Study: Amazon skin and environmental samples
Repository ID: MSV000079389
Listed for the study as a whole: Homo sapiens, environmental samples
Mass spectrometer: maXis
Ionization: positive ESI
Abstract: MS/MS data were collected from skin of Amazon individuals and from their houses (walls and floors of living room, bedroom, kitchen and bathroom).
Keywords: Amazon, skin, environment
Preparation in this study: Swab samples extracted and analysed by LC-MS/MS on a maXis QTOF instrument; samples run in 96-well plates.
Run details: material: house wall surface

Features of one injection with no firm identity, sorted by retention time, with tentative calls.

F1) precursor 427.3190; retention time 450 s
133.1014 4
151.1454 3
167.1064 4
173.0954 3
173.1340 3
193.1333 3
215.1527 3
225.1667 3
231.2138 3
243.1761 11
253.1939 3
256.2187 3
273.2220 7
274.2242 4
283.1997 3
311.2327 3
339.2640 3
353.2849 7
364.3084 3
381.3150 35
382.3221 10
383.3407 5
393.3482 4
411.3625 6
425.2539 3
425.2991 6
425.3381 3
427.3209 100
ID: Tentative composition C28H43O3+. A better scan would help confirm this. (p = 0.85).
Fragment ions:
m/z 427.3209 C28H43O3+ precursor
m/z 382.3221 C27H42O+•
m/z 381.3150 C27H41O+ (CH2O2 lost)
m/z 353.2849 C25H37O+ (C3H6O2 lost)
m/z 273.2220 C19H29O+
m/z 253.1939 C19H25+
m/z 173.0954 C12H13O+
m/z 167.1064 C10H15O2+
m/z 133.1014 C10H13+

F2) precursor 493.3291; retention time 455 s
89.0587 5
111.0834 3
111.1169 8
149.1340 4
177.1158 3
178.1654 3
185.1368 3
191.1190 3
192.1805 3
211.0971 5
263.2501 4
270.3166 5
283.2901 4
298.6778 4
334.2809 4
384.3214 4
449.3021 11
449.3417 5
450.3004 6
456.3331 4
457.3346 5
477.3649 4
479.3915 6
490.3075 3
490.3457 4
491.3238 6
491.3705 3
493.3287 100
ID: Tentative composition C30H46NaO4+.

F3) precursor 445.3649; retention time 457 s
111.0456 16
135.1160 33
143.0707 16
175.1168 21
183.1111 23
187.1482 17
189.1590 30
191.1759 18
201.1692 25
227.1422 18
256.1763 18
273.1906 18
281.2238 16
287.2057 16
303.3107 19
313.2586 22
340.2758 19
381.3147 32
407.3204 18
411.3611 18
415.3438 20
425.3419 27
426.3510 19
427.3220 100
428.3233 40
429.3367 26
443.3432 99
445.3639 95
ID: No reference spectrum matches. No confident formula. Fragments with one fitting formula: 143.0707 C7H11O3+.

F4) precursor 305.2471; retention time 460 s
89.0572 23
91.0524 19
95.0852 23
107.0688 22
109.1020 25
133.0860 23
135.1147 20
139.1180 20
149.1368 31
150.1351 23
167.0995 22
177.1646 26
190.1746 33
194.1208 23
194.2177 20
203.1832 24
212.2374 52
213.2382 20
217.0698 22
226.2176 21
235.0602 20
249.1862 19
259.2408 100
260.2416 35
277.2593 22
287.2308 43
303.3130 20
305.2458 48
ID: Ion formula C20H33O2+; adduct and structure open.

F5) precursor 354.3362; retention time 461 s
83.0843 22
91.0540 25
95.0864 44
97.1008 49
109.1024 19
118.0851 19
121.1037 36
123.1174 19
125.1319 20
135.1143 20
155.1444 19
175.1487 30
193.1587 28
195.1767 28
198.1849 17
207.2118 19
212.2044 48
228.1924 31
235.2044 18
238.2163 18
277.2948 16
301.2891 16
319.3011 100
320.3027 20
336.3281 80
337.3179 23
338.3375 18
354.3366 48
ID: Tentative composition C22H44NO2+.

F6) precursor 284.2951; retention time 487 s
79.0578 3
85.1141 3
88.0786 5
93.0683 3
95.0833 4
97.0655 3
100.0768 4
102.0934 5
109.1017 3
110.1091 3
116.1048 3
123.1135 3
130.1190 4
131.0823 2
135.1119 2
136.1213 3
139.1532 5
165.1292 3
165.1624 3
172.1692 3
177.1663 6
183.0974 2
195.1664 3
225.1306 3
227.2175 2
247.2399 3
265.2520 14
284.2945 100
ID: Tentative composition C18H38NO+.

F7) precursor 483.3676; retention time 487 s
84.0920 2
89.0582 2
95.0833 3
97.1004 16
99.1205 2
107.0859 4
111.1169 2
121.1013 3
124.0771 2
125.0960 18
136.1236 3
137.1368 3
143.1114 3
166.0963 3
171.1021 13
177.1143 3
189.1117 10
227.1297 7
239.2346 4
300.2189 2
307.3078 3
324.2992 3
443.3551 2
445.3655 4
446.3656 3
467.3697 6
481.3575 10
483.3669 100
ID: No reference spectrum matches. No confident formula. Fragments with one fitting formula: 171.1021 C9H15O3+, 121.1013 C9H13+, 111.1169 C8H15+, 107.0859 C8H11+, 97.1004 C7H13+.

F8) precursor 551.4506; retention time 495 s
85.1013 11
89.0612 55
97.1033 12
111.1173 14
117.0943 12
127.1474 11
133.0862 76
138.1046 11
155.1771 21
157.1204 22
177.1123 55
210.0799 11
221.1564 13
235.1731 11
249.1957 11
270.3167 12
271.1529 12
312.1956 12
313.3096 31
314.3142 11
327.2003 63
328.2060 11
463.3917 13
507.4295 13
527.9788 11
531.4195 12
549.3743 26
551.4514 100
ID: Tentative composition C30H63O8+.

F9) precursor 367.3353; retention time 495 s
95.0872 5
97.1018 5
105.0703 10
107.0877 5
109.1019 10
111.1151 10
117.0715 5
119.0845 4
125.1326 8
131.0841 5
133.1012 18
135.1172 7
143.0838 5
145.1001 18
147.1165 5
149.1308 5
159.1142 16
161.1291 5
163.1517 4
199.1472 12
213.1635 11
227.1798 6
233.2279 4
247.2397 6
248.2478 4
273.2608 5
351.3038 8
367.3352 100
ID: Tentative composition C27H43+. (p = 0.77).
Fragment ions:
m/z 367.3352 C27H43+ precursor
m/z 351.3038 C26H39+ (CH4 lost)
m/z 233.2279 C17H29+
m/z 227.1798 C17H23+
m/z 213.1635 C16H21+
m/z 199.1472 C15H19+
m/z 147.1165 C11H15+
m/z 145.1001 C11H13+
m/z 135.1172 C10H15+
m/z 133.1012 C10H13+
m/z 125.1326 C9H17+
m/z 119.0845 C9H11+
m/z 109.1019 C8H13+
m/z 105.0703 C8H9+
m/z 97.1018 C7H13+

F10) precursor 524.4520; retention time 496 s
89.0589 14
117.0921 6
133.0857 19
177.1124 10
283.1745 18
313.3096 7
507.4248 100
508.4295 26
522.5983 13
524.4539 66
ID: [M+NH4]+ of C28H58O7; a weak lead is CCCCCCCCCCCCCCCCOCCOCCOCCOCCOCCOCCO or something close to it. (p = 0.50).
Candidates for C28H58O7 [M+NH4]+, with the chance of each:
CCCCCCCCCCCCCCCCOCCOCCOCCOCCOCCOCCO, p=0.50
none of these, p=0.50
Fragment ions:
m/z 524.4539 C28H62NO7+ precursor
m/z 507.4248 C28H59O7+ (NH3 lost)
m/z 283.1745 C12H27O7+

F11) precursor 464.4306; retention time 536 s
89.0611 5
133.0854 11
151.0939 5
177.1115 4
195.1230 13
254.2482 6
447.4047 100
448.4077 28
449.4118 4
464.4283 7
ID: [M+NH4]+ of C26H54O5; a weak lead is 2-[2-[2-(2-octadecoxyethoxy)ethoxy]ethoxy]ethanol, CCCCCCCCCCCCCCCCCCOCCOCCOCCOCCO or something close to it. Class: Organooxygen compounds. (p = 0.53).
Candidates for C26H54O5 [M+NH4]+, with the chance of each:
2-[2-[2-(2-octadecoxyethoxy)ethoxy]ethoxy]ethanol, CCCCCCCCCCCCCCCCCCOCCOCCOCCOCCO, p=0.53
none of these, p=0.47
Fragment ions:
m/z 464.4283 C26H58NO5+ precursor
m/z 447.4047 C26H55O5+ (NH3 lost)
m/z 254.2482 C16H32NO+
m/z 195.1230 C8H19O5+

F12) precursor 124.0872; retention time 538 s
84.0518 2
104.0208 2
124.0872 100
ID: Ion formula C6H10N3+; adduct and structure open. A better scan would help confirm this.

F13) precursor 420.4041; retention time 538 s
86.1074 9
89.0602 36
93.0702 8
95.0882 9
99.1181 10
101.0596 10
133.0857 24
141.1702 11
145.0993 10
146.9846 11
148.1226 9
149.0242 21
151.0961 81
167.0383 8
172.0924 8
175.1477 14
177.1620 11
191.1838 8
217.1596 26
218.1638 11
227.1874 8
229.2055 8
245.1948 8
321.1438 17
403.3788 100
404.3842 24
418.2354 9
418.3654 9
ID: [M+NH4]+ of C24H50O4; a weak lead is 2-[2-(2-octadecoxyethoxy)ethoxy]ethanol, CCCCCCCCCCCCCCCCCCOCCOCCOCCO or something close to it. (p = 0.51).
Candidates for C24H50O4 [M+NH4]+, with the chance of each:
2-[2-(2-octadecoxyethoxy)ethoxy]ethanol, CCCCCCCCCCCCCCCCCCOCCOCCOCCO, p=0.51
none of these, p=0.49
Fragment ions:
m/z 403.3788 C24H51O4+ (NH3 lost)
m/z 175.1477 C13H19+
m/z 151.0961 C6H15O4+
m/z 101.0596 C5H9O2+
m/z 93.0702 C7H9+

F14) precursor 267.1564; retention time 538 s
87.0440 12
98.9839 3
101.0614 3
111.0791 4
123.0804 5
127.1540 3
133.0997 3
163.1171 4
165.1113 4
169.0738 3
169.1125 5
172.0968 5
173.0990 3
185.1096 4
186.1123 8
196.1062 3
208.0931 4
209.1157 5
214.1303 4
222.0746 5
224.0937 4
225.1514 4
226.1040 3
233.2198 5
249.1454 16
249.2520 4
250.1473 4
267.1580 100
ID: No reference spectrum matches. Tentative formulas, best first: C10H23N2O6+ 0.30. Neutral losses: H2O to 249.1454. Fragments with one fitting formula: 87.0440 C4H7O2+.

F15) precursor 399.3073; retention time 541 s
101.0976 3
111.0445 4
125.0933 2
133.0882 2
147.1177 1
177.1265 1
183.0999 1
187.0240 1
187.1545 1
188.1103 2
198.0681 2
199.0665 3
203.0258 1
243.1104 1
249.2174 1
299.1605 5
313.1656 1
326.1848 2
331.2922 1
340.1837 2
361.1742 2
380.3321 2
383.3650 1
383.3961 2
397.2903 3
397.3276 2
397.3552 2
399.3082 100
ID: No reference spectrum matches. No confident formula. Fragments with one fitting formula: 147.1177 C11H15+, 111.0445 C6H7O2+.

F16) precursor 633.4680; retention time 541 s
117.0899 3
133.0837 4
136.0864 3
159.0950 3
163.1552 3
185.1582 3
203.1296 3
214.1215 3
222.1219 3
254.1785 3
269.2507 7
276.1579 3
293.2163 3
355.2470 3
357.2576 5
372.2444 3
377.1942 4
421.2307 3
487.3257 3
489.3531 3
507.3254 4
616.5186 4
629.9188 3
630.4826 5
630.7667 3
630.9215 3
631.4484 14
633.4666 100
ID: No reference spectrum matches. No confident formula. Fragments with one fitting formula: 163.1552 C6H19N4O+, 136.0864 C7H10N3+.

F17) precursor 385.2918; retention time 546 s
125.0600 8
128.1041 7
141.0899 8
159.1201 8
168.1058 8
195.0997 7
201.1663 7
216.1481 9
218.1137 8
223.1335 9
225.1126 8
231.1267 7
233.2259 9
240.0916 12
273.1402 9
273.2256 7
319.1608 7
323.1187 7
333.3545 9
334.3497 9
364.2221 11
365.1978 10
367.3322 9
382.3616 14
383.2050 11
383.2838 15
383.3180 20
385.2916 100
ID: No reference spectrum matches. No confident formula. Fragments with one fitting formula: 125.0600 C7H9O2+.

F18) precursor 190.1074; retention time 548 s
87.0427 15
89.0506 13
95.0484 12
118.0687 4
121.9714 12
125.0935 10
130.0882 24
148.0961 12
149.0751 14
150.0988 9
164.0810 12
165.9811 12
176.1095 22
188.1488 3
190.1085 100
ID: Tentative composition C8H16NO4+.

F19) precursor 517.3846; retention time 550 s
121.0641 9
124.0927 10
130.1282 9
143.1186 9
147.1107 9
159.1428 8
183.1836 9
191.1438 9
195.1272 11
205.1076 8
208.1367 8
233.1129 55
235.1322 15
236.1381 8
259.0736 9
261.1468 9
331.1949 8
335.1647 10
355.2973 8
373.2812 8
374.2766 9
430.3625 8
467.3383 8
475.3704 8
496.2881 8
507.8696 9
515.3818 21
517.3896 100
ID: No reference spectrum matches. No confident formula. Fragments with one fitting formula: 143.1186 C7H15N2O+.
